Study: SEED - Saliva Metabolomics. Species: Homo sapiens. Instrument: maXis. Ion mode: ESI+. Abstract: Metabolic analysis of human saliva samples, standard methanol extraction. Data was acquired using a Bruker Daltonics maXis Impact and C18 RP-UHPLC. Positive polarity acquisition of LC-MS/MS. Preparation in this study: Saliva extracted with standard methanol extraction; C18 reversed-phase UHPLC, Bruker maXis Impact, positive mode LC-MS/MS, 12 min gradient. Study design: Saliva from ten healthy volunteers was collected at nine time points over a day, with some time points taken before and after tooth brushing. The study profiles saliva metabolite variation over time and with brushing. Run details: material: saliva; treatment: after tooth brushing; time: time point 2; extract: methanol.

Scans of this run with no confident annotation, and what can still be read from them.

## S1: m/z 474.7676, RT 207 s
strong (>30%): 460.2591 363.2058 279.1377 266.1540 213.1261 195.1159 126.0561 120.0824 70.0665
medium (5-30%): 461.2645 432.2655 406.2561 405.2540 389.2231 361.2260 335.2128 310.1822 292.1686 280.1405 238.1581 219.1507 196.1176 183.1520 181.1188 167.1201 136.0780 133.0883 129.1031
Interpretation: By mass alone: 167.1201 C9H15N2O+, 120.0824 C8H10N+, 70.0665 C4H8N+. No formula scored well. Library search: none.

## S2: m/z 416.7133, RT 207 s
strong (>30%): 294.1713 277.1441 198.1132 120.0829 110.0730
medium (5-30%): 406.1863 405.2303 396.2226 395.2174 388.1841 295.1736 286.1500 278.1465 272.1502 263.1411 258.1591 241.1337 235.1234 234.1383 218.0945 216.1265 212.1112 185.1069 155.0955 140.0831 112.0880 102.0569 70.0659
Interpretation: By mass alone: 70.0659 C4H8N+. No formula scored well. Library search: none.

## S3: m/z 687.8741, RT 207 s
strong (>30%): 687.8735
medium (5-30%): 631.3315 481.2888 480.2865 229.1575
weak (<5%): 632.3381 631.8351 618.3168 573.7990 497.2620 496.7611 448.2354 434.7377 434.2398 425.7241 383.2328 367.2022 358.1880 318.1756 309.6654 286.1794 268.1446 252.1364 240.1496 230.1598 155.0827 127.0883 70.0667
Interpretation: By mass alone: 127.0883 C6H11N2O+, 70.0667 C4H8N+. No formula scored well. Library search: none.

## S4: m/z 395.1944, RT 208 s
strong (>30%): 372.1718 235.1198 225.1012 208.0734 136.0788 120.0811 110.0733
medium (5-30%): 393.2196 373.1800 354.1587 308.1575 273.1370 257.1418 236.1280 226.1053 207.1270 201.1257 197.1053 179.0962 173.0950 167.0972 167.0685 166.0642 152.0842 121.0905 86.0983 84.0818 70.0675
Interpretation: By mass alone: 86.0983 C5H12N+, 84.0818 C5H10N+. No formula scored well. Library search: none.

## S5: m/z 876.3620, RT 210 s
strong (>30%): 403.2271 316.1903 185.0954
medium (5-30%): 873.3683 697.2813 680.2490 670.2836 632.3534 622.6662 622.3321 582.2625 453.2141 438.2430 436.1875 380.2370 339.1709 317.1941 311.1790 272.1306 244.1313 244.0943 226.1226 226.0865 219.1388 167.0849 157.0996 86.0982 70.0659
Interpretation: By mass alone: 86.0982 C5H12N+, 70.0659 C4H8N+. No formula scored well. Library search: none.

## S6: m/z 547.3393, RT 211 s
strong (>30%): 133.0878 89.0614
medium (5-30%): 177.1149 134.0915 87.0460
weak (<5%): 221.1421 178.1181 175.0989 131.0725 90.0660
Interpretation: Tentatively dodecaethylene glycol, OCCOCCOCCOCCOCCOCCOCCOCCOCCOCCOCCOCCO (C24H50O13, [M+H]+). Likely class: Organooxygen compounds.
Ranked candidates for C24H50O13 [M+H]+: dodecaethylene glycol, OCCOCCOCCOCCOCCOCCOCCOCCOCCOCCOCCOCCO (0.69) | something else (0.31)
Assigned peaks: 175.0989 C8H15O4+ | 133.0878 C6H13O3+ | 89.0614 C4H9O2+

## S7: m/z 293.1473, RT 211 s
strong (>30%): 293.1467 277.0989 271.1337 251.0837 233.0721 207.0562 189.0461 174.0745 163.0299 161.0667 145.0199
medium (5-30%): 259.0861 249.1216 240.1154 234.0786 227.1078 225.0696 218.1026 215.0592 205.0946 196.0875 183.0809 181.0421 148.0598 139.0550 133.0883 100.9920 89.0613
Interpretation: Probably not a sample metabolite as such: calcium adduct ion, CaC15H25O3+.

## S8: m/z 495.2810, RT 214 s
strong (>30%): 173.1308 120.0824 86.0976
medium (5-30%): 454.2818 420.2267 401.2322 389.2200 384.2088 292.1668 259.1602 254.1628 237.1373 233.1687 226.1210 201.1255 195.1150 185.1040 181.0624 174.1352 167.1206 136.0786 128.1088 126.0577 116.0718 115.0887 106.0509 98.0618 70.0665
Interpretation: By mass alone: 128.1088 C7H14NO+, 120.0824 C8H10N+, 116.0718 C5H10NO2+, 106.0509 C3H8NO3+, 98.0618 C5H8NO+, 86.0976 C5H12N+, 70.0665 C4H8N+. No formula scored well. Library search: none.

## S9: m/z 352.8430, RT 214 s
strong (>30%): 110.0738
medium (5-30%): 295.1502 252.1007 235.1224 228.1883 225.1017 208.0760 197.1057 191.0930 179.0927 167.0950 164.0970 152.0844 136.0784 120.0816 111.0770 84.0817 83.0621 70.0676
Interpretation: By mass alone: 120.0816 C8H10N+, 84.0817 C5H10N+, 83.0621 C4H7N2+. No formula scored well. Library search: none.

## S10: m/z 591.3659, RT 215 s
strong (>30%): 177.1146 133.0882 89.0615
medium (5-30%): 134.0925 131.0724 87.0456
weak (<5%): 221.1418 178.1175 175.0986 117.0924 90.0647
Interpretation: Composition C26H55O14+; not identified further. Likely class: Organooxygen compounds. A better scan would help confirm this.
Assigned peaks: 177.1146 C8H17O4+ | 89.0615 C4H9O2+ | 87.0456 C4H7O2+

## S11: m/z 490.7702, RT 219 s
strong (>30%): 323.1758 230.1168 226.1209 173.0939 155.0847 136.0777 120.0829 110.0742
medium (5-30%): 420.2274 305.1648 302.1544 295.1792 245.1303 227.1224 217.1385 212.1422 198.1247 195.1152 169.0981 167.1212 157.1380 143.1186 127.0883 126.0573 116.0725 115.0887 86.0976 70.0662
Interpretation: By mass alone: 136.0777 C8H10NO+, 127.0883 C6H11N2O+, 116.0725 C5H10NO2+, 86.0976 C5H12N+, 70.0662 C4H8N+. No formula scored well. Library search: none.

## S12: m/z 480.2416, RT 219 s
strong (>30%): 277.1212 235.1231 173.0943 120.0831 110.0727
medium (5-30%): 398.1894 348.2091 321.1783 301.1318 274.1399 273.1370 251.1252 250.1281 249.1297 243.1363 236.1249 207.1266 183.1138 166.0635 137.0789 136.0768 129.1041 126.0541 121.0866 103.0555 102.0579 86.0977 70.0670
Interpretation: Best ion formula, uncertain: C28H34NO6+. A better scan would help confirm this.
Assigned peaks: 250.1281 C10H20NO6+ | 249.1297 C18H17O+ | 136.0768 C8H10NO+ | 103.0555 C8H7+ | 86.0977 C5H12N+

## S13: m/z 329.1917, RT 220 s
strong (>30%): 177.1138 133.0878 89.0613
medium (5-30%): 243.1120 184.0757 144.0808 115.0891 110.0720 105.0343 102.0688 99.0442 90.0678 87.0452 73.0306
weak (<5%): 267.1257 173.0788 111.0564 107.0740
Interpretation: By mass alone: 89.0613 C4H9O2+, 87.0452 C4H7O2+. No formula scored well. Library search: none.

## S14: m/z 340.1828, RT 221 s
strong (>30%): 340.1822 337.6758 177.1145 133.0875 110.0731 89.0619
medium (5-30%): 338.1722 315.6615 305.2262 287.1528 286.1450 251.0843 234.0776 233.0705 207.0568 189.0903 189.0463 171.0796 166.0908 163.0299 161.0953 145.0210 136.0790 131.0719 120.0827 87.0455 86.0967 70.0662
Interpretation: By mass alone: 120.0827 C8H10N+, 87.0455 C4H7O2+, 86.0967 C5H12N+, 70.0662 C4H8N+. No formula scored well. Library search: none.

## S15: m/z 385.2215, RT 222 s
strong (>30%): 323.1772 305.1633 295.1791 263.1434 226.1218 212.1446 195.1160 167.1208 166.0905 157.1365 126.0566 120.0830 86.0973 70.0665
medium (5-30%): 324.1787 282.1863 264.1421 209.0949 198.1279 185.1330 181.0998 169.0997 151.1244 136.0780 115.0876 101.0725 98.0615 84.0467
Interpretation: By mass alone: 151.1244 C9H15N2+, 126.0566 C6H8NO2+, 115.0876 C5H11N2O+, 101.0725 C4H9N2O+, 98.0615 C5H8NO+, 86.0973 C5H12N+, 70.0665 C4H8N+. No formula scored well. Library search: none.
